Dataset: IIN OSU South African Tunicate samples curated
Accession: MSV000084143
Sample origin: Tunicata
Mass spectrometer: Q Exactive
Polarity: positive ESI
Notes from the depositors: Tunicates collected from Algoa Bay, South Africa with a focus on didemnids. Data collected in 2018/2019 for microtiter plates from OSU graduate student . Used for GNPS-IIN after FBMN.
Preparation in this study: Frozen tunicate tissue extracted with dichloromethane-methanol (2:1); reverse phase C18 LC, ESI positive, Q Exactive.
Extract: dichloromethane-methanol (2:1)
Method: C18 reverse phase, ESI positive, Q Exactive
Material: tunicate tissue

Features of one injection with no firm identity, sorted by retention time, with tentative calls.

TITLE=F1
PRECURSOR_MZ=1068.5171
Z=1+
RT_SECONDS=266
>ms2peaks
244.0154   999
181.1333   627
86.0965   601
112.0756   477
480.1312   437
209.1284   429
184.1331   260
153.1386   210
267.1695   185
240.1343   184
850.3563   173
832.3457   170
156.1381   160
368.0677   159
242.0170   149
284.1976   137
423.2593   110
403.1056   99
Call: By mass alone: 153.1386 C9H17N2+, 86.0965 C5H12N+. Commonly read as 86.0965 (leucine or isoleucine immonium), though other structures fit.

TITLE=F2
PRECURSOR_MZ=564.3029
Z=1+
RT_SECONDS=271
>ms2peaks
104.1069   999 [C5H14NO+]
505.2322   606 [C25H39NaO7P+ (loss of C3H9N)]
184.0730   354
86.0965   211 [C5H12N+]
146.9817   165 [C2H5NaO4P+]
381.2420   25
461.2072   22
81.0700   21
95.0855   18
89.0596   18
93.0701   17
257.0853   15
518.2864   15
Call: A weak lead: LPC 20:5, C28H48NO7P, [M+Na]+.

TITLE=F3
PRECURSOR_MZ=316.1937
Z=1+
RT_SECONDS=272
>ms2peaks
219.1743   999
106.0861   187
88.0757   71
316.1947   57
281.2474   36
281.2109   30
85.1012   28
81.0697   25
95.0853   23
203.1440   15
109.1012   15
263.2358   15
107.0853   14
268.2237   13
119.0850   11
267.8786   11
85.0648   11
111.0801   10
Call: Formula candidates: C16H30NO3S+ (80% of fragment height). The first would be C16H29NO3S as [M+H]+. Assuming C16H30NO3S+: fragments: 219.1743 C15H23O+, 106.0861 C4H12NO2+, 88.0757 C4H10NO+.

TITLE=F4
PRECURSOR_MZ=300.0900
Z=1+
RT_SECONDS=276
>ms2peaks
128.0704   999 [C6H10NO2+]
100.0756   284 [C5H10NO+]
300.0897   263 [C13H18NO5S+ precursor]
223.1691   59
282.2793   38
114.0548   34
259.2827   20
99.0917   20
241.2153   13
Call: Ion C13H18NO5S+, likely [M+H]+ of C13H17NO5S; structure open.

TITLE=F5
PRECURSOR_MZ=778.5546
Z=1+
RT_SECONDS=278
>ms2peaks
89.0597   999 [C4H9O2+]
133.0859   555 [C6H13O3+]
85.1012   176 [C6H13+]
177.1116   163 [C8H17O4+]
87.0443   161 [C4H7O2+]
117.0909   100 [C6H13O2+]
184.0735   76
131.0705   68 [C6H11O3+]
306.0789   64
215.2002   64 [C13H27O2+]
688.5659   62
171.7864   56
94.0113   53
200.8288   53
91.1292   47
Call: [M+NH4]+ of C37H76O15; a weak lead is CCCCCCCCCOCCOCCOCCOCCOCCOCCOCCOCCOCCOCCOCCOCCOCCOCCO or something close to it.
Structure candidates for C37H76O15 [M+NH4]+, most likely first: CCCCCCCCCOCCOCCOCCOCCOCCOCCOCCOCCOCCOCCOCCOCCOCCOCCO, p=38%; none of these, p=62%

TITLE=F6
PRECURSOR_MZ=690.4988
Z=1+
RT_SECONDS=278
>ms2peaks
89.0597   999 [C4H9O2+]
133.0857   545 [C6H13O3+]
85.1014   152 [C6H13+]
177.1123   139 [C8H17O4+]
117.0910   103 [C6H13O2+]
87.0440   90 [C4H7O2+]
184.0733   74
215.2005   65 [C13H27O2+]
259.2268   53 [C15H31O3+]
127.1481   43 [C9H19+]
673.4687   42
690.4895   38
171.1737   28
412.1908   24
169.8525   23
131.0704   21
213.0145   21
Call: [M+NH4]+ of C33H68O13; best candidate, uncertain: CCCCCCCCCOCCOCCOCCOCCOCCOCCOCCOCCOCCOCCOCCOCCO.
Structure candidates for C33H68O13 [M+NH4]+, most likely first: CCCCCCCCCOCCOCCOCCOCCOCCOCCOCCOCCOCCOCCOCCOCCO, p=51%; none of these, p=49%

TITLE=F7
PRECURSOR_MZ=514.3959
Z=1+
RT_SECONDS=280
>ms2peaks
89.0597   999 [C4H9O2+]
133.0858   518 [C6H13O3+]
85.1012   202 [C6H13+]
177.1118   162 [C8H17O4+]
497.3663   114 [C25H53O9+ (loss of NH3)]
215.2006   111 [C13H27O2+]
117.0909   85 [C6H13O2+]
259.2266   66 [C15H31O3+]
87.0441   49 [C4H7O2+]
371.2285   45 [C16H35O9+]
171.1747   37
127.1481   35
327.1994   35
221.1378   34
283.1749   23
131.0701   20
399.3412   15
83.0856   14
Call: [M+NH4]+ of C25H52O9; best candidate, uncertain: CCCCCCCCCOCCOCCOCCOCCOCCOCCOCCOCCO.
Structure candidates for C25H52O9 [M+NH4]+, most likely first: CCCCCCCCCOCCOCCOCCOCCOCCOCCOCCOCCO, p=65%; none of these, p=35%

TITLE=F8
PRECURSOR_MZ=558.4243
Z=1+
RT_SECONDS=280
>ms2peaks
89.0597   999 [C4H9O2+]
133.0860   571 [C6H13O3+]
85.1012   221 [C6H13+]
94.0649   198
140.0702   169
177.1120   140 [C8H17O4+]
251.1388   110
476.3203   102
117.0914   95 [C6H13O2+]
269.1501   91
184.0718   89
252.1433   83 [C10H22NO6+]
87.0441   82 [C4H7O2+]
104.1069   79
215.2003   75 [C13H27O2+]
141.0736   68
347.2403   62
541.3931   52 [C27H57O10+ (loss of NH3)]
Call: [M+NH4]+ of C27H56O10; best candidate, uncertain: CCCCCCCCCOCCOCCOCCOCCOCCOCCOCCOCCOCCO.
Structure candidates for C27H56O10 [M+NH4]+, most likely first: CCCCCCCCCOCCOCCOCCOCCOCCOCCOCCOCCOCCO, p=65%; none of these, p=35%

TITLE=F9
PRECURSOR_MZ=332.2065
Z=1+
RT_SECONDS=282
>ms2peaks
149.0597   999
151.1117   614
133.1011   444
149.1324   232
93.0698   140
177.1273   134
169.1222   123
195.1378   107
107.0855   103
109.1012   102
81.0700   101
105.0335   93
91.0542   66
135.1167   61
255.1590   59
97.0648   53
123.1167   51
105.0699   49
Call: Formula candidates: C16H30NO6+ (100% of fragment height). Assuming C16H30NO6+: main product ions: 255.1590 C14H23O4+, 195.1378 C12H19O2+, 177.1273 C12H17O+, 169.1222 C10H17O2+, 151.1117 C10H15O+, 149.1324 C11H17+, 149.0597 C9H9O2+, 135.1167 C10H15+, 133.1011 C10H13+, 123.1167 C9H15+, 109.1012 C8H13+, 107.0855 C8H11+, 105.0699 C8H9+, 105.0335 C7H5O+, 97.0648 C6H9O+, 93.0698 C7H9+, 91.0542 C7H7+, 81.0700 C6H9+.

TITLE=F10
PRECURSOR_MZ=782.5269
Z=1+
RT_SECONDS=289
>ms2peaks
89.0598   999 [C4H9O2+]
133.0859   674 [C6H13O3+]
263.2007   347 [C17H27O2+]
87.0441   316 [C4H7O2+]
219.1741   256 [C15H23O+]
86.0965   240
177.1128   215 [C8H17O4+]
190.0853   154 [C11H12NO2+]
165.0912   130 [C10H13O2+]
147.0800   126 [C10H11O+]
121.0645   122 [C8H9O+]
131.0703   104 [C6H11O3+]
530.3374   98
529.3349   97
163.1120   93 [C11H15O+]
782.5167   86 [C39H76NO14+ precursor]
162.0912   79 [C10H12NO+]
175.0964   77 [C8H15O4+]
Call: Ion formula probably C39H76NO14+.

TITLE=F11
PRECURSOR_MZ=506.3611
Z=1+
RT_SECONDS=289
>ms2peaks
104.1070   999 [C5H14NO+]
506.3596   204 [C26H53NO6P+ precursor]
184.0732   129 [C5H15NO4P+]
86.0965   99 [C5H12N+]
124.9998   61 [C2H6O4P+]
89.0596   37
112.1118   22
95.0854   20
133.0860   17
81.0697   12
98.0964   12
465.3935   11
289.2690   10
115.1231   10
502.0190   10
85.1013   10
Call: Probably LPC O-18:2, C26H52NO6P, as [M+H]+.

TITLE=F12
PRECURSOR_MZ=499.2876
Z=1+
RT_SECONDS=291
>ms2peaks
499.2875   999 [C24H44NaO9+ precursor]
353.2300   260 [C18H34NaO5+]
183.0990   185 [C8H16NaO3+]
329.1565   153 [C14H26NaO7+]
211.1306   65 [C10H20NaO3+]
357.1888   56
169.0470   28 [C6H10NaO4+]
187.0572   21 [C6H12NaO5+]
91.0541   19 [C7H7+]
89.0597   18 [C4H9O2+]
327.2814   10
271.2382   10
117.0911   9
326.2757   8
272.8796   7
190.9521   7
159.9817   7
238.1250   7
Call: [M+Na]+ of C24H44O9; a weak lead is CCCCCCCC(CC(=O)O)OC(=O)CC(CCCCC)OC1OC(C)C(O)C(O)C1O or something close to it.
Structure candidates for C24H44O9 [M+Na]+, most likely first: CCCCCCCC(CC(=O)O)OC(=O)CC(CCCCC)OC1OC(C)C(O)C(O)C1O, p=14%; CCCCCCCC(CC(=O)OC(CCCCC)CC(=O)O)OC1OC(C)C(O)C(O)C1O (in silico), p=5%; none of these, p=81%

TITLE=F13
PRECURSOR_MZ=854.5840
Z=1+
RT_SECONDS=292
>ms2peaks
89.0597   999 [C4H9O2+]
133.0858   670 [C6H13O3+]
87.0441   400 [C4H7O2+]
177.1120   169 [C8H17O4+]
131.0703   97 [C6H11O3+]
175.0965   77 [C8H15O4+]
184.0731   52
85.1010   44 [C6H13+]
273.2211   36
147.0799   32
221.1380   29
117.0908   29
219.1223   23
149.0963   22
113.0595   20
247.2046   17
191.1068   16
175.1102   15
Call: [M+NH4]+ of C43H80O15; a weak lead is CCCCCCCCCc1ccc(OCCOCCOCCOCCOCCOCCOCCOCCOCCOCCOCCOCCOCCOCCO)cc1 or something close to it.
Structure candidates for C43H80O15 [M+NH4]+, most likely first: CCCCCCCCCc1ccc(OCCOCCOCCOCCOCCOCCOCCOCCOCCOCCOCCOCCOCCOCCO)cc1, p=33%; CCC(C)CCC(CC)c1ccc(OCCOCCOCCOCCOCCOCCOCCOCCOCCOCCOCCOCCOCCOCCO)cc1, p=6%; CCCCCCC(C)(C)c1ccc(OCCOCCOCCOCCOCCOCCOCCOCCOCCOCCOCCOCCOCCOCCO)cc1, p=4%; none of these, p=57%

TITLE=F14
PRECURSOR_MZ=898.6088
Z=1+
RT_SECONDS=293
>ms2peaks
89.0597   999 [C4H9O2+]
133.0858   637 [C6H13O3+]
87.0441   486 [C4H7O2+]
177.1118   179 [C8H17O4+]
131.0700   120 [C6H11O3+]
175.0961   79 [C8H15O4+]
184.0735   61
85.1012   55 [C6H13+]
100.1121   37
147.0806   35
113.0599   34
221.1387   30
117.0909   29
535.0901   28
219.1227   28
253.1761   27
732.4398   26
120.0806   26
Call: Ion C45H88NO16+, likely [M+NH4]+ of C45H84O16; structure open.
Structure candidates for C45H84O16 [M+NH4]+, most likely first: CCCCCCCCCc1ccc(OCCOCCOCCOCCOCCOCCOCCOCCOCCOCCOCCOCCOCCOCCOCCO)cc1, p=44%; CCCCCCC(C)(C)c1ccc(OCCOCCOCCOCCOCCOCCOCCOCCOCCOCCOCCOCCOCCOCCOCCO)cc1, p=7%; CCC(C)CCC(CC)c1ccc(OCCOCCOCCOCCOCCOCCOCCOCCOCCOCCOCCOCCOCCOCCOCCO)cc1, p=5%; CCCCCCCCCc1ccccc1OCCOCCOCCOCCOCCOCCOCCOCCOCCOCCOCCOCCOCCOCCOCCO, p=4%; none of these, p=40%

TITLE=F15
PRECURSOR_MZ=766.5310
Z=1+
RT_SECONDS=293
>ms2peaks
89.0597   999 [C4H9O2+]
133.0857   698 [C6H13O3+]
87.0441   376 [C4H7O2+]
177.1120   218 [C8H17O4+]
131.0702   121 [C6H11O3+]
175.0964   58 [C8H15O4+]
147.0806   33
219.1225   31
85.1013   31
184.0729   28
247.2062   26
107.0706   24
121.0650   19
149.0963   19
291.2350   18
337.2432   18
561.3815   18
517.0487   16
Call: [M+NH4]+ of C39H72O13; best candidate, uncertain: CCCCCCCCCc1ccc(OCCOCCOCCOCCOCCOCCOCCOCCOCCOCCOCCOCCO)cc1.
Structure candidates for C39H72O13 [M+NH4]+, most likely first: CCCCCCCCCc1ccc(OCCOCCOCCOCCOCCOCCOCCOCCOCCOCCOCCOCCO)cc1, p=54%; none of these, p=46%

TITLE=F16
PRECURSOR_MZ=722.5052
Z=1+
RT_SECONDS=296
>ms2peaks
89.0597   999 [C4H9O2+]
133.0858   681 [C6H13O3+]
87.0441   284 [C4H7O2+]
177.1120   199 [C8H17O4+]
175.0959   88 [C8H15O4+]
131.0701   81 [C6H11O3+]
184.0734   68
147.0804   46 [C10H11O+]
565.4893   40
209.1162   39
93.0704   39
647.1364   37
513.5023   37
482.8073   36
277.2250   36
396.7647   36
194.1536   33
85.1011   32
Call: Ion C37H72NO12+, likely [M+NH4]+ of C37H68O12; structure open.
Structure candidates for C37H68O12 [M+NH4]+, most likely first: CCCCCCCCCc1ccc(OCCOCCOCCOCCOCCOCCOCCOCCOCCOCCOCCO)cc1, p=50%; none of these, p=50%

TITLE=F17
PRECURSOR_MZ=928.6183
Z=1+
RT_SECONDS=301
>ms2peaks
89.0597   999 [C4H9O2+]
133.0858   649 [C6H13O3+]
87.0441   377 [C4H7O2+]
277.2159   268 [C18H29O2+]
233.1901   189 [C16H25O+]
177.1123   176 [C8H17O4+]
147.0804   118 [C10H11O+]
121.0644   114 [C8H9O+]
131.0700   106 [C6H11O3+]
165.0908   70 [C10H13O2+]
175.0964   59 [C8H15O4+]
248.9999   52
149.0960   46 [C10H13O+]
135.0807   42 [C9H11O+]
184.0732   39
163.1113   36
117.0912   31
120.0805   30
Call: [M+NH4]+ of C46H86O17; a weak lead is CC(C)(C)CC(C)(C)c1ccc(OCCOCCOCCOCCOCCOCCOCCOCCOCCOCCOCCOCCOCCOCCOCCOCCO)cc1 or something close to it.
Structure candidates for C46H86O17 [M+NH4]+, most likely first: CC(C)(C)CC(C)(C)c1ccc(OCCOCCOCCOCCOCCOCCOCCOCCOCCOCCOCCOCCOCCOCCOCCOCCO)cc1, p=32%; CCCCCCCCc1ccc(OCCOCCOCCOCCOCCOCCOCCOCCOCCOCCOCCOCCOCCOCCOCCOCCO)cc1, p=14%; none of these, p=54%

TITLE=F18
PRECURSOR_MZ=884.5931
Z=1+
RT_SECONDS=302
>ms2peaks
89.0597   999 [C4H9O2+]
133.0858   607 [C6H13O3+]
87.0441   338 [C4H7O2+]
277.2161   277 [C18H29O2+]
233.1900   248 [C16H25O+]
177.1118   156 [C8H17O4+]
147.0803   137 [C10H11O+]
121.0646   135 [C8H9O+]
131.0702   103 [C6H11O3+]
165.0912   62 [C10H13O2+]
175.0968   56 [C8H15O4+]
149.0961   54 [C10H13O+]
191.1061   48 [C12H15O2+]
884.5906   47 [C44H86NO16+ precursor]
321.2428   41 [C20H33O3+]
163.1117   41 [C11H15O+]
259.2059   35
193.1223   35
Call: [M+NH4]+ of C44H82O16; best candidate, uncertain: CC(C)(C)CC(C)(C)c1ccc(OCCOCCOCCOCCOCCOCCOCCOCCOCCOCCOCCOCCOCCOCCOCCO)cc1.
Structure candidates for C44H82O16 [M+NH4]+, most likely first: CC(C)(C)CC(C)(C)c1ccc(OCCOCCOCCOCCOCCOCCOCCOCCOCCOCCOCCOCCOCCOCCOCCO)cc1, p=56%; none of these, p=44%

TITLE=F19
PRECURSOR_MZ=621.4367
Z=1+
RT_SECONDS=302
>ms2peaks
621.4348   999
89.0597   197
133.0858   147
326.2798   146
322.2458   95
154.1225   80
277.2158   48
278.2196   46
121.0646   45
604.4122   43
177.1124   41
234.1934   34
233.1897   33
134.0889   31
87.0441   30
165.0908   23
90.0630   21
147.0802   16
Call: Composition C32H62NO10+; not identified further. What was isolated is the M+1 isotope of that ion.

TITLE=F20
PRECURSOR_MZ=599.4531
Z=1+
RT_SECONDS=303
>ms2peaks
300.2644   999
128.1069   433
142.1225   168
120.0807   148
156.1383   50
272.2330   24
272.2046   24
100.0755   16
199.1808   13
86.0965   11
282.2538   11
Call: Formula candidates: C35H59N4O4+ (95% of fragment height). By mass alone: 120.0807 C8H10N+.

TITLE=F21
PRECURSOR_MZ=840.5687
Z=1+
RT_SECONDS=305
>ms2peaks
89.0597   999 [C4H9O2+]
133.0858   651 [C6H13O3+]
87.0441   317 [C4H7O2+]
233.1900   305 [C16H25O+]
277.2163   234 [C18H29O2+]
177.1118   229 [C8H17O4+]
121.0646   125 [C8H9O+]
147.0802   116 [C10H11O+]
165.0908   94 [C10H13O2+]
131.0703   81 [C6H11O3+]
149.0959   74 [C10H13O+]
175.0965   56 [C8H15O4+]
163.1117   51 [C11H15O+]
135.0804   51 [C9H11O+]
716.6575   41
125.9519   40
259.2049   40
119.0853   38
Call: Ion C42H82NO15+, likely [M+NH4]+ of C42H78O15; structure open.
Structure candidates for C42H78O15 [M+NH4]+, most likely first: Triton X-100.14, CC(C)(C)CC(C)(C)c1ccc(OCCOCCOCCOCCOCCOCCOCCOCCOCCOCCOCCOCCOCCOCCO)cc1, p=30%; CCCCCCCCc1ccc(OCCOCCOCCOCCOCCOCCOCCOCCOCCOCCOCCOCCOCCOCCO)cc1, p=15%; none of these, p=55%

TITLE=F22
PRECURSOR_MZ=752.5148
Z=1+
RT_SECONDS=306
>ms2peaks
89.0597   999 [C4H9O2+]
133.0858   687 [C6H13O3+]
277.2161   334 [C18H29O2+]
233.1898   276 [C16H25O+]
87.0441   260 [C4H7O2+]
177.1122   187 [C8H17O4+]
121.0646   147 [C8H9O+]
147.0803   132 [C10H11O+]
131.0703   102 [C6H11O3+]
165.0908   85 [C10H13O2+]
149.0959   64 [C10H13O+]
752.5101   59 [C38H74NO13+ precursor]
175.0963   52 [C8H15O4+]
735.4916   52 [C38H71O13+ (loss of NH3)]
321.2418   49 [C20H33O3+]
259.2057   45 [C18H27O+]
163.1113   38
221.1372   38
Call: [M+NH4]+ of C38H70O13; best candidate, uncertain: CC(C)(C)CC(C)(C)c1ccc(OCCOCCOCCOCCOCCOCCOCCOCCOCCOCCOCCOCCO)cc1. Class: Benzene and substituted derivatives.
Structure candidates for C38H70O13 [M+NH4]+, most likely first: CC(C)(C)CC(C)(C)c1ccc(OCCOCCOCCOCCOCCOCCOCCOCCOCCOCCOCCOCCO)cc1, p=59%; CCCCCCCCc1ccc(OCCOCCOCCOCCOCCOCCOCCOCCOCCOCCOCCOCCO)cc1, p=8%; none of these, p=33%

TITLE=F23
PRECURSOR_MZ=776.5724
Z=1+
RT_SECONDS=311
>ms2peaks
89.0597   999 [C4H9O2+]
133.0858   699 [C6H13O3+]
177.1121   237 [C8H17O4+]
87.0441   145 [C4H7O2+]
591.3593   89 [C26H55O14+]
131.0701   54 [C6H11O3+]
85.1013   51 [C6H13+]
776.5716   50 [C38H82NO14+ precursor]
221.1384   44 [C10H21O5+]
117.0908   30
175.0969   25
283.1746   17
107.0703   17
327.2008   16
99.1169   12
135.1014   12
91.0753   11
161.1170   10
Call: Ion formula probably C38H82NO14+.
Structure candidates for C38H78O14 [M+NH4]+, most likely first: CCCCCCCCCCCCOCCOCCOCCOCCOCCOCCOCCOCCOCCOCCOCCOCCOCCO, p=42%; none of these, p=58%

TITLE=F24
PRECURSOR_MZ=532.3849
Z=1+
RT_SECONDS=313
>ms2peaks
89.0597   999
133.0859   720
277.2159   380 [C18H29O2+ (piece *CCOCCOc1ccc(C(C)(C)CC(C)(C)C)cc1)]
121.0647   336 [C8H9O+]
515.3573   316 [C28H51O8+ (loss of NH3)]
233.1900   304 [C16H25O+ (piece *CCOc1ccc(C(C)(C)CC(C)(C)C)cc1)]
165.0911   245 [C10H13O2+]
177.1124   223
403.2333   199 [C20H35O8+ (piece *c1ccc(OCCOCCOCCOCCOCCOCCOCCO)cc1)]
209.1170   177 [C12H17O3+]
147.0804   175 [C10H11O+]
231.1745   131 [C16H23O+]
321.2434   101
213.1633   94 [C16H21+]
87.0441   84 [C4H7O2+]
107.0855   79 [C8H11+]
147.1165   78 [C11H15+]
135.1169   70 [C10H15+]
Call: Likely CC(C)(C)CC(C)(C)c1ccc(OCCOCCOCCOCCOCCOCCOCCO)cc1 (C28H50O8, [M+NH4]+).
Structure candidates for C28H50O8 [M+NH4]+, most likely first: CC(C)(C)CC(C)(C)c1ccc(OCCOCCOCCOCCOCCOCCOCCO)cc1, p=72%; none of these, p=28%

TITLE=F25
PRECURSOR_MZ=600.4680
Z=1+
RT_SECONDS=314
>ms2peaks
89.0597   999 [C4H9O2+]
133.0858   728 [C6H13O3+]
415.2534   276 [C18H39O10+]
177.1120   219 [C8H17O4+]
87.0441   57 [C4H7O2+]
221.1381   39
600.4660   29 [C30H66NO10+ precursor]
371.2275   28
327.2013   27
283.1750   23
85.1013   23
131.0703   23
239.1486   17
107.0702   17
175.0967   12
117.0908   12
Call: [M+NH4]+ of C30H62O10; probably Polidocanol, CCCCCCCCCCCCOCCOCCOCCOCCOCCOCCOCCOCCOCCO or a near isomer.
Structure candidates for C30H62O10 [M+NH4]+, most likely first: Polidocanol, CCCCCCCCCCCCOCCOCCOCCOCCOCCOCCOCCOCCOCCO, p=86%; none of these, p=14%
